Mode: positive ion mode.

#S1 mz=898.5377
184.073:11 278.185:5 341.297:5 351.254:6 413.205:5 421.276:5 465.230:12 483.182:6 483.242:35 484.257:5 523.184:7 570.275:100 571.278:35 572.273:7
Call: Tentative composition C45H82NNaO13P+. This ion alone may not settle the call. RT 460 s.

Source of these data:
Species: Mus musculus
Mass spectrometer: maXis 4G
Treatment: vehicle
Material: stomach
Extract: methanol-water (7:3)
Dataset: Bile acids gavage experiment
Keywords: bile acids, mice
